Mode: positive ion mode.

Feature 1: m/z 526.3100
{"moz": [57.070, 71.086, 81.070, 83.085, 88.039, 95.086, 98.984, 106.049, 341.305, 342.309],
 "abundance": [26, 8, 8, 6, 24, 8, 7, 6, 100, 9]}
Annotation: Fragments with one fitting formula: 106.049 C3H8NO3+, 95.086 C7H11+, 88.039 C3H6NO2+, 83.085 C6H11+, 81.070 C6H9+, 71.086 C5H11+, 57.070 C4H9+. Retention 6.6 min.

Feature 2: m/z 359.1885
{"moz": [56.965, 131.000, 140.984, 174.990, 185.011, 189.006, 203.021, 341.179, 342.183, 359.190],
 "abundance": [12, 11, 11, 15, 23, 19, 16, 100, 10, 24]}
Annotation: Likely metal adduct ion. Retention 6.6 min.

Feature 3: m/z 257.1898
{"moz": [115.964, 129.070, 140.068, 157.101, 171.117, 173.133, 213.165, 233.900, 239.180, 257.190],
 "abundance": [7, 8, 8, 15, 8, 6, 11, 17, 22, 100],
 "assignment": ["", "C10H9+", "", "C12H13+", "C13H15+ (loss of C5H10O)", "C13H17+ (loss of C5H8O)", "C16H21+ (loss of C2H4O)", "", "C18H23+ (loss of H2O)", "C18H25O+ (precursor)"]}
Annotation: A weak lead: FA 18:5, C18H26O2, [M+H-H2O]+. Retention 6.6 min.

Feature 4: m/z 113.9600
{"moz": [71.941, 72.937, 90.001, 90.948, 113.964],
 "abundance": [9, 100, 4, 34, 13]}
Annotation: Likely inorganic or metal-containing ion. Retention 6.6 min.

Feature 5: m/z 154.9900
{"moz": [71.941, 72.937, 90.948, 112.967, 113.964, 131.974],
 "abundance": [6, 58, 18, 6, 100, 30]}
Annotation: Likely inorganic or metal-containing ion. Retention 6.6 min.

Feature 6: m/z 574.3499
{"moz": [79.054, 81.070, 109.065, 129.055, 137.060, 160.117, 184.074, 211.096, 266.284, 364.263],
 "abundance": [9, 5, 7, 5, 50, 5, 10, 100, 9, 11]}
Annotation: Fragments with one fitting formula: 129.055 C6H9O3+, 109.065 C7H9O+, 79.054 C6H7+. Formula candidates: C31H48N3O7+ (90% of fragment height). Retention 6.7 min.

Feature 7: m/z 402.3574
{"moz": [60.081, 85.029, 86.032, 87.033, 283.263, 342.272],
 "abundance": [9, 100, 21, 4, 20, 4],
 "assignment": ["C3H10N+", "C4H5O2+", "", "", "C18H35O2+", ""]}
Annotation: Tentative composition C23H48NO4+. Retention 6.7 min.

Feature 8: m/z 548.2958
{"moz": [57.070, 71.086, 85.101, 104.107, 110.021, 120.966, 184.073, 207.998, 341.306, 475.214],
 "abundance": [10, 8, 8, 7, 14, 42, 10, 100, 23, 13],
 "assignment": ["C4H9+", "C5H11+", "C6H13+", "C5H14NO+", "C3H5NNaO2+", "", "", "C3H8NNaO6P+", "C21H41O3+", ""]}
Annotation: Likely the lipid LPS 18:0 (C24H48NO9P, [M+Na]+). Retention 6.7 min.

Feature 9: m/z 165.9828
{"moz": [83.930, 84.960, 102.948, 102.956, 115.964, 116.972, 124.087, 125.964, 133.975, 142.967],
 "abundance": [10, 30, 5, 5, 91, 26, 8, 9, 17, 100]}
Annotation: Likely inorganic or metal-containing ion. Retention 6.7 min.

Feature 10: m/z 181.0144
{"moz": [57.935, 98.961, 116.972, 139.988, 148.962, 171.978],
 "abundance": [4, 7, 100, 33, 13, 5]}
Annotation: Likely inorganic or metal-containing ion. Retention 6.7 min.

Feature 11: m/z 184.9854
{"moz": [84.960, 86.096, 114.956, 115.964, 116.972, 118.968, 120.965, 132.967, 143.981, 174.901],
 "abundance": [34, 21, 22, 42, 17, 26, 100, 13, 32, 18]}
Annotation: Likely inorganic or metal-containing ion. Retention 6.7 min.

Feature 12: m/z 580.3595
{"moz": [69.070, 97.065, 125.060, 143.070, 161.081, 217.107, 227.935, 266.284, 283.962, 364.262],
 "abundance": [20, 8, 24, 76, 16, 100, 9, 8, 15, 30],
 "assignment": ["C5H9+", "C6H9O+", "C7H9O2+", "C7H11O3+", "C7H13O4+", "C10H17O5+", "", "C18H36N+", "", "C18H39NO4P+"]}
Annotation: Tentative composition C28H55NO9P+. Retention 6.7 min.

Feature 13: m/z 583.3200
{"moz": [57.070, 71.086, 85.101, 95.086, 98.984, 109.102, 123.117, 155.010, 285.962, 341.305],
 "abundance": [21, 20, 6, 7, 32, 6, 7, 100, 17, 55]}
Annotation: Fragments with one fitting formula: 123.117 C9H15+, 109.102 C8H13+, 95.086 C7H11+, 85.101 C6H13+, 71.086 C5H11+, 57.070 C4H9+. Retention 6.7 min.

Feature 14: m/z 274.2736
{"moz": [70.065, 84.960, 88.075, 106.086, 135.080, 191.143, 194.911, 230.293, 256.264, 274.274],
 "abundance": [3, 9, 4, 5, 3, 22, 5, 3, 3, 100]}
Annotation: Ion formula C16H36NO2+; adduct and structure open. Retention 6.7 min.

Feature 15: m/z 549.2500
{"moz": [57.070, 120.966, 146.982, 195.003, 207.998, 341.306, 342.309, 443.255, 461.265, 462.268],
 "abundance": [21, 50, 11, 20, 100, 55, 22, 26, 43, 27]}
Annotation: Fragments with one fitting formula: 57.070 C4H9+. Retention 6.7 min.

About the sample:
Organism: Mus musculus
Mass spectrometer: Q Exactive
Preparation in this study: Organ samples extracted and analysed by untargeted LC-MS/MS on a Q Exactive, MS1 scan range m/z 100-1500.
Sex: female
Material: lung
Study: ABX 3D Mouse Plates 22-28
